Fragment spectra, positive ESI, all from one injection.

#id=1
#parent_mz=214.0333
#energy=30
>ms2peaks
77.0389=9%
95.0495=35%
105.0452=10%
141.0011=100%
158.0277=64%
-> No confident formula. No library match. The spectrum may be mixed. It comes off at 3.2 min.

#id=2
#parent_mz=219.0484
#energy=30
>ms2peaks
77.0391=6% [C6H5+ phenyl]
82.9452=39%
90.9769=11%
95.0495=69% [C6H7O+]
105.0452=21%
141.0011=100% [C6H5O2S+ (*S(=O)(=O)c1ccccc1)]
196.9946=9%
219.0482=94% [C12H11O2S+ precursor]
-> [M+H]+ of C12H10O2S, probably Diphenylsulfone, O=S(=O)(c1ccccc1)c1ccccc1. Confidence 0.87. It comes off at 3.2 min.
Chance of each structure for C12H10O2S [M+H]+: Diphenylsulfone, O=S(=O)(c1ccccc1)c1ccccc1 87%; something else 13%

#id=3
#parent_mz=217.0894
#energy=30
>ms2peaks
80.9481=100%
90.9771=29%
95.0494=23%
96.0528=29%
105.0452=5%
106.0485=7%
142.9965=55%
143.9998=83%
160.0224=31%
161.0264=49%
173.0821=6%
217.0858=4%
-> Losses from the precursor: C4H8 to 161.0264. By mass alone: 95.0494 C6H7O+. No confident formula. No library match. It comes off at 3.2 min.

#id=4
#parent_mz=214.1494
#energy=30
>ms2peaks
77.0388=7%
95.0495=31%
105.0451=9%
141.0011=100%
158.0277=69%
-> No confident formula. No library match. The spectrum may be mixed. It comes off at 3.2 min.

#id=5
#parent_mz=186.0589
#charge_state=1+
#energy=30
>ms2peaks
93.0576=1% [C6H7N+•]
106.0655=7% [C7H8N+ (loss of CH4O2S)]
168.0482=2% [C8H10NOS+ (loss of H2O)]
186.0588=100% [C8H12NO2S+ precursor]
-> Ion formula probably C8H12NO2S+. The call may need more than this one scan. Confidence 0.74. It comes off at 3.2 min.

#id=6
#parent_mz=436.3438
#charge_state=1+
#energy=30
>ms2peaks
71.0858=13% [C5H11+]
149.0240=100% [C8H5O3+]
167.0346=25% [C8H7O4+]
-> C26H46NO4+; most likely C26H42O4 as [M+NH4]+. No structure assigned. Class: Benzene and substituted derivatives. Confidence 0.93. It comes off at 3.2 min.
Chance of each structure for C26H42O4 [M+NH4]+: Dinonyl phthalate, CCCCCCCCCOC(=O)c1ccccc1C(=O)OCCCCCCCCC 11%; Octyl decyl phthalate, CCCCCCCCCCOC(=O)c1ccccc1C(=O)OCCCCCCCC 5%; 1-O-heptyl 2-O-undecyl benzene-1,2-dicarboxylate, CCCCCCCCCCCOC(=O)c1ccccc1C(=O)OCCCCCCC 4%; bis(2-ethylheptyl) benzene-1,2-dicarboxylate, CCCCCC(CC)COC(=O)c1ccccc1C(=O)OCC(CC)CCCCC 3%; something else 77%

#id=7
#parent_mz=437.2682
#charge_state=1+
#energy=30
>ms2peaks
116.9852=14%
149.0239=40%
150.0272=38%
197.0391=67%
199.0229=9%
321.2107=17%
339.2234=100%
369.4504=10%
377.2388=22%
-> Composition C23H42KO5+; not identified further. Another ion of the same compound would help confirm this. Some main peaks are unassigned, so the spectrum may be mixed. It comes off at 3.2 min.

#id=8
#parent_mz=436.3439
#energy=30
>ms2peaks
71.0859=18% [C5H11+]
149.0239=100% [C8H5O3+]
167.0343=20% [C8H7O4+]
-> C26H46NO4+; most likely C26H42O4 as [M+NH4]+. No structure assigned. Confidence 0.93. It comes off at 3.2 min.
Chance of each structure for C26H42O4 [M+NH4]+: Dinonyl phthalate, CCCCCCCCCOC(=O)c1ccccc1C(=O)OCCCCCCCCC 11%; Octyl decyl phthalate, CCCCCCCCCCOC(=O)c1ccccc1C(=O)OCCCCCCCC 5%; 1-O-heptyl 2-O-undecyl benzene-1,2-dicarboxylate, CCCCCCCCCCCOC(=O)c1ccccc1C(=O)OCCCCCCC 4%; bis(2-ethylheptyl) benzene-1,2-dicarboxylate, CCCCCC(CC)COC(=O)c1ccccc1C(=O)OCC(CC)CCCCC 3%; something else 77%

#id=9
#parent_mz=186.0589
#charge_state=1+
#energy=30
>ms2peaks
93.0580=1% [C6H7N+•]
106.0656=6% [C7H8N+ (loss of CH4O2S)]
168.0482=2% [C8H10NOS+ (loss of H2O)]
186.0588=100% [C8H12NO2S+ precursor]
-> Ion formula probably C8H12NO2S+. The call may need more than this one scan. Confidence 0.73. It comes off at 3.2 min.

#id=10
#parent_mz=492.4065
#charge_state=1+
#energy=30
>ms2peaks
85.1015=11% [C6H13+]
102.1281=100%
-> Ion formula probably C30H54NO4+. Confidence 0.81. It comes off at 3.2 min.

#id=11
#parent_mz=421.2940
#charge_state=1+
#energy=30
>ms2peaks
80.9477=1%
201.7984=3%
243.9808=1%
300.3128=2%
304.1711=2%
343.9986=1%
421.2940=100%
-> Composition C23H42NaO5+; not identified further. Another ion of the same compound would help confirm this. It comes off at 3.3 min.

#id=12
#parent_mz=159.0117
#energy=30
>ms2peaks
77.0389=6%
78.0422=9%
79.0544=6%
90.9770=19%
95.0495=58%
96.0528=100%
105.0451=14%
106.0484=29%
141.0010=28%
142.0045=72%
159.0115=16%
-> Composition C6H7O3S+; not identified further. Some main peaks are unassigned, so the spectrum may be mixed. The spectrum may be mixed. It comes off at 3.3 min.

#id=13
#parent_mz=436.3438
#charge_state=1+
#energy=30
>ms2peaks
71.0858=15% [C5H11+]
149.0239=100% [C8H5O3+]
167.0344=22% [C8H7O4+]
-> C26H46NO4+; most likely C26H42O4 as [M+NH4]+. No structure assigned. Class: Benzene and substituted derivatives. Confidence 0.93. It comes off at 3.3 min.
Chance of each structure for C26H42O4 [M+NH4]+: Dinonyl phthalate, CCCCCCCCCOC(=O)c1ccccc1C(=O)OCCCCCCCCC 11%; Octyl decyl phthalate, CCCCCCCCCCOC(=O)c1ccccc1C(=O)OCCCCCCCC 5%; 1-O-heptyl 2-O-undecyl benzene-1,2-dicarboxylate, CCCCCCCCCCCOC(=O)c1ccccc1C(=O)OCCCCCCC 4%; bis(2-ethylheptyl) benzene-1,2-dicarboxylate, CCCCCC(CC)COC(=O)c1ccccc1C(=O)OCC(CC)CCCCC 3%; something else 77%

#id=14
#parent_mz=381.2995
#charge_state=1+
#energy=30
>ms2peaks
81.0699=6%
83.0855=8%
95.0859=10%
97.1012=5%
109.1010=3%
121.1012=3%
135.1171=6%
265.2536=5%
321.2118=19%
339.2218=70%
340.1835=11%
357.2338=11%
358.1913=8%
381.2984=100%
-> Composition C21H42NaO4+; not identified further. Some main peaks are unassigned, so the spectrum may be mixed. It comes off at 3.3 min.

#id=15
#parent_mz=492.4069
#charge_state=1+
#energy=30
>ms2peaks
85.1014=5% [C6H13+]
102.1281=100% [C6H16N+]
-> Ion formula probably C30H54NO4+. Confidence 0.72. It comes off at 3.3 min.

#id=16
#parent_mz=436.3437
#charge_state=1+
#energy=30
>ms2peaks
71.0858=18% [C5H11+]
149.0240=100% [C8H5O3+]
167.0344=20% [C8H7O4+]
-> C26H46NO4+; most likely C26H42O4 as [M+NH4]+. No structure assigned. Confidence 0.93. It comes off at 3.3 min.
Chance of each structure for C26H42O4 [M+NH4]+: Dinonyl phthalate, CCCCCCCCCOC(=O)c1ccccc1C(=O)OCCCCCCCCC 11%; Octyl decyl phthalate, CCCCCCCCCCOC(=O)c1ccccc1C(=O)OCCCCCCCC 5%; 1-O-heptyl 2-O-undecyl benzene-1,2-dicarboxylate, CCCCCCCCCCCOC(=O)c1ccccc1C(=O)OCCCCCCC 4%; bis(2-ethylheptyl) benzene-1,2-dicarboxylate, CCCCCC(CC)COC(=O)c1ccccc1C(=O)OCC(CC)CCCCC 3%; something else 77%

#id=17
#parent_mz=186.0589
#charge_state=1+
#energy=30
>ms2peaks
84.9600=1%
93.0578=1% [C6H7N+•]
106.0656=6% [C7H8N+ (loss of CH4O2S)]
168.0483=2% [C8H10NOS+ (loss of H2O)]
186.0589=100% [C8H12NO2S+ precursor]
-> Ion formula probably C8H12NO2S+. The call may need more than this one scan. Confidence 0.74. It comes off at 3.3 min.

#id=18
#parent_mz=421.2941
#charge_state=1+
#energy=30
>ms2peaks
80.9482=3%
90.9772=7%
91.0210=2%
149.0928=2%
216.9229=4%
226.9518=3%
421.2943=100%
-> Ion formula probably C23H42NaO5+. This scan alone may not settle the call. It comes off at 3.3 min.

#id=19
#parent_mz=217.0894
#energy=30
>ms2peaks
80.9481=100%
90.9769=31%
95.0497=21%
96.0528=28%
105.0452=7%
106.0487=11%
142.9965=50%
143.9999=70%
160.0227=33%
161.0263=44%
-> Losses from the precursor: C4H8 to 161.0263. By mass alone: 95.0497 C6H7O+. No confident formula. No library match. It comes off at 3.3 min.

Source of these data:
Organism: Homo sapiens
Mass spectrometer: Thermo Q Exactive Plus Orbitrap
Study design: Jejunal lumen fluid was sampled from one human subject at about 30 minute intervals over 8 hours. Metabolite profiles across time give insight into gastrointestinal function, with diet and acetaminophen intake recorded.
Method: CSH, positive mode
Time: time point 9
Material: jejunum lumen supernatant
Sample: factor: Time point 9
Data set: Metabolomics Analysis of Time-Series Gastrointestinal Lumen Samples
